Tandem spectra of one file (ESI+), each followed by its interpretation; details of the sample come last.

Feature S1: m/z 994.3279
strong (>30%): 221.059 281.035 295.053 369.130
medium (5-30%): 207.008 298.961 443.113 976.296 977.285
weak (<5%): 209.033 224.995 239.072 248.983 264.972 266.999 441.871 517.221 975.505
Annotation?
Likely siloxane background ion. This scan alone may not settle the call. (p = 0.93). It comes off at 69.1 min.

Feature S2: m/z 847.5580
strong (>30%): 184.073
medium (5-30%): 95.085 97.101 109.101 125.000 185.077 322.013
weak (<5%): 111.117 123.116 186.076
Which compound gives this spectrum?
Small ions: 109.101 C8H13+, 97.101 C7H13+, 95.085 C7H11+. It comes off at 68.9 min.

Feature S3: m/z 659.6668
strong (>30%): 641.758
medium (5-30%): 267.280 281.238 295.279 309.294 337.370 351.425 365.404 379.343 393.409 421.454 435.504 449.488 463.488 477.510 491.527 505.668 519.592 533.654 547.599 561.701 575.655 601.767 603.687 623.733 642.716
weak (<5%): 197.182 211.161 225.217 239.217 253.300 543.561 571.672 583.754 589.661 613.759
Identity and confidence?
Best ion formula, uncertain: C45H87O2+. Another ion of the same compound would help confirm this. Much of the strong signal is not assigned to this ion. It comes off at 68.5 min.

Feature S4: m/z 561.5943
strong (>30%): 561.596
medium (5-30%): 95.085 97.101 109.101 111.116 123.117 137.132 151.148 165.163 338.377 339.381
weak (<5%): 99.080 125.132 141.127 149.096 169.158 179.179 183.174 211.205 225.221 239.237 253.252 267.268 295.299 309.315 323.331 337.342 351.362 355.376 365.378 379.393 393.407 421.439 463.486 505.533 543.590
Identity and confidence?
Best ion formula, uncertain: C39H77O+. (p = 0.57). It comes off at 68.8 min.
Fragment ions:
  561.596 = C39H77O+ (precursor)
  505.533 = C35H69O+ (loss of C4H8)
  463.486 = C32H63O+ (loss of C7H14)
  421.439 = C29H57O+
  393.407 = C27H53O+
  379.393 = C26H51O+
  365.378 = C25H49O+
  351.362 = C24H47O+
  323.331 = C22H43O+
  309.315 = C21H41O+
  295.299 = C20H39O+
  267.268 = C18H35O+
  253.252 = C17H33O+
  239.237 = C16H31O+
  225.221 = C15H29O+
  211.205 = C14H27O+
  183.174 = C12H23O+
  179.179 = C13H23+
  169.158 = C11H21O+
  165.163 = C12H21+
  151.148 = C11H19+
  141.127 = C9H17O+
  137.132 = C10H17+
  125.132 = C9H17+
  123.117 = C9H15+
  111.116 = C8H15+
  109.101 = C8H13+
  99.080 = C6H11O+
  97.101 = C7H13+
  95.085 = C7H11+
Possible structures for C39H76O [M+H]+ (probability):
  0.35 nonatriacont-30-en-2-one, CCCCCCCCC=CCCCCCCCCCCCCCCCCCCCCCCCCCCCC(C)=O
  0.65 not listed

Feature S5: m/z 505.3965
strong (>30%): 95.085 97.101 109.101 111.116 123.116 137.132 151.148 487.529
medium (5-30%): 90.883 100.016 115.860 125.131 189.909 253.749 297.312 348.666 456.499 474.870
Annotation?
Small ions: 151.148 C11H19+, 137.132 C10H17+, 125.131 C9H17+, 123.116 C9H15+, 111.116 C8H15+, 109.101 C8H13+, 97.101 C7H13+, 95.085 C7H11+. It comes off at 69.0 min.

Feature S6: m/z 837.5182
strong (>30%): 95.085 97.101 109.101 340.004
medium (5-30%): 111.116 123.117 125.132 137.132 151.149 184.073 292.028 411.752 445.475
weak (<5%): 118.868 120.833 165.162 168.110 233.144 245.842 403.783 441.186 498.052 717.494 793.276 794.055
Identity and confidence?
Small ions: 137.132 C10H17+, 125.132 C9H17+, 123.117 C9H15+, 111.116 C8H15+, 109.101 C8H13+, 97.101 C7H13+, 95.085 C7H11+. It comes off at 69.4 min.

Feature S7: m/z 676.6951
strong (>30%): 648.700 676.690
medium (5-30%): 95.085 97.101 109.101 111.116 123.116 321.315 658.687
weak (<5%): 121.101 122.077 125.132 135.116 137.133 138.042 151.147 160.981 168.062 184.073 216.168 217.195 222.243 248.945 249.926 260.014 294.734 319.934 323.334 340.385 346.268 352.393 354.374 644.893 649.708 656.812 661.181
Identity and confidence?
Precursor loses H2O to 658.687, CO to 648.700. Small ions: 135.116 C10H15+, 125.132 C9H17+, 123.116 C9H15+, 121.101 C9H13+, 111.116 C8H15+, 109.101 C8H13+, 97.101 C7H13+, 95.085 C7H11+. It comes off at 68.8 min.

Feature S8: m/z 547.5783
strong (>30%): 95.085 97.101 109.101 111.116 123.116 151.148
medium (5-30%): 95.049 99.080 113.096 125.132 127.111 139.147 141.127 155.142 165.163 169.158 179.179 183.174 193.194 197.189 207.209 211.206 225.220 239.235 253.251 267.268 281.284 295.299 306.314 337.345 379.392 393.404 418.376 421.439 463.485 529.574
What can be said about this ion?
Candidate ion formulas, none certain: C38H75O+ (score 0.83, explains 94%). Top candidate: [M+H]+ of C38H74O. Under C38H75O+: fragments: 463.485 C32H63O+, 421.439 C29H57O+, 379.392 C26H51O+, 337.345 C23H45O+, 295.299 C20H39O+, 281.284 C19H37O+, 267.268 C18H35O+, 253.251 C17H33O+, 239.235 C16H31O+, 225.220 C15H29O+, 207.209 C15H27+, 197.189 C13H25O+, 193.194 C14H25+, 183.174 C12H23O+, 179.179 C13H23+, 169.158 C11H21O+, 165.163 C12H21+, 155.142 C10H19O+, 151.148 C11H19+, 141.127 C9H17O+, 139.147 C10H19+, 127.111 C8H15O+, 125.132 C9H17+, 123.116 C9H15+, 113.096 C7H13O+, 111.116 C8H15+, 109.101 C8H13+, 99.080 C6H11O+, 97.101 C7H13+, 95.085 C7H11+. It comes off at 68.5 min.

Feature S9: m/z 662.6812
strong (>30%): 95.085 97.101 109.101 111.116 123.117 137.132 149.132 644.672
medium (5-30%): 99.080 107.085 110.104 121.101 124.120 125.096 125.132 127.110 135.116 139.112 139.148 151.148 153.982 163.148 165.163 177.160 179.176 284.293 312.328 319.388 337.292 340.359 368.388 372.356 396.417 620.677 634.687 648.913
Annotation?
Precursor loses H2O to 644.672, CO to 634.687. Small ions: 165.163 C12H21+, 163.148 C12H19+, 151.148 C11H19+, 149.132 C11H17+, 139.148 C10H19+, 139.112 C9H15O+, 137.132 C10H17+, 135.116 C10H15+, 125.132 C9H17+, 125.096 C8H13O+, 123.117 C9H15+, 121.101 C9H13+, 111.116 C8H15+, 109.101 C8H13+, 107.085 C8H11+, 99.080 C6H11O+, 97.101 C7H13+, 95.085 C7H11+. It comes off at 68.5 min.

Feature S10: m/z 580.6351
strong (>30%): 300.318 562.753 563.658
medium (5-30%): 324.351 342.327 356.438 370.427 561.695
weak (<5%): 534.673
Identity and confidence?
Composition C39H82NO+; not identified further. This scan alone may not settle the call. It comes off at 69.4 min.

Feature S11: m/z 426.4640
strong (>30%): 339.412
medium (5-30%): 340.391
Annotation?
Composition C28H60NO+; not identified further. This scan alone may not settle the call. It comes off at 69.0 min.

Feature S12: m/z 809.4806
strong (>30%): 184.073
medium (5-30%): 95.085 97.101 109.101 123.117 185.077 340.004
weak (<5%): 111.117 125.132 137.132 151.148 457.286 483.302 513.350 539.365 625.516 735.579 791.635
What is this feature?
Small ions: 123.117 C9H15+, 109.101 C8H13+, 97.101 C7H13+, 95.085 C7H11+. It comes off at 69.2 min.

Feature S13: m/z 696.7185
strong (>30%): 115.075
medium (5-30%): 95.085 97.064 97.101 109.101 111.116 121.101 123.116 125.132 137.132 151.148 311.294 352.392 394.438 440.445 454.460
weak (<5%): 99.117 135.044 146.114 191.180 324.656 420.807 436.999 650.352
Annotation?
Candidate ion formulas, none certain: C45H94NO3+ (score 0.62, explains 90%). Under C45H94NO3+: assigned ions: 454.460 C29H60NO2+, 440.445 C28H58NO2+, 394.438 C27H56N+, 352.392 C24H50N+, 311.294 C20H39O2+, 151.148 C11H19+, 137.132 C10H17+, 125.132 C9H17+, 123.116 C9H15+, 121.101 C9H13+, 115.075 C6H11O2+, 111.116 C8H15+, 109.101 C8H13+, 97.101 C7H13+, 97.064 C6H9O+, 95.085 C7H11+. It comes off at 68.9 min.

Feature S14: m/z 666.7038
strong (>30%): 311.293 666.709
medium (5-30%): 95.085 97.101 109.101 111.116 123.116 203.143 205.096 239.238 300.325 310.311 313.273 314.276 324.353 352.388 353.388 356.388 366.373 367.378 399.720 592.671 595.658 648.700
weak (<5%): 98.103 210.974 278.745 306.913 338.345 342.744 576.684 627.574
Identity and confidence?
Small ions: 123.116 C9H15+, 111.116 C8H15+, 109.101 C8H13+, 97.101 C7H13+, 95.085 C7H11+. It comes off at 69.1 min.

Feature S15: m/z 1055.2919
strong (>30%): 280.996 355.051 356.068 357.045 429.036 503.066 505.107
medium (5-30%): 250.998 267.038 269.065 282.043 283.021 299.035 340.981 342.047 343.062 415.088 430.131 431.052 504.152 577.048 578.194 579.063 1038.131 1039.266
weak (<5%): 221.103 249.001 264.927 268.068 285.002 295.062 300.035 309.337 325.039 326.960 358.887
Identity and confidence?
Likely siloxane background ion. This scan alone may not settle the call. (p = 0.93). It comes off at 69.2 min.

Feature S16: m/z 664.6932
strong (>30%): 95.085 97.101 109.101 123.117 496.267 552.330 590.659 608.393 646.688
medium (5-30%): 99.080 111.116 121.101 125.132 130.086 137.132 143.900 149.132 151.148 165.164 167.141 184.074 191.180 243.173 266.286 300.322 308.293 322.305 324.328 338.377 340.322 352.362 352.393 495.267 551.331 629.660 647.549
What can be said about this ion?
Best ion formula, uncertain: C44H90NO2+. This scan alone may not settle the call. It comes off at 68.9 min.

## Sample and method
Species: Homo sapiens
Acquired on: LTQ Orbitrap Velos
Time: 12 h
Treatment: icMERS-CoV infection
Material: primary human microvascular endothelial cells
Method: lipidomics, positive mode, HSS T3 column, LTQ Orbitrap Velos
Extract: MPLEx chloroform phase (lipids)
Study: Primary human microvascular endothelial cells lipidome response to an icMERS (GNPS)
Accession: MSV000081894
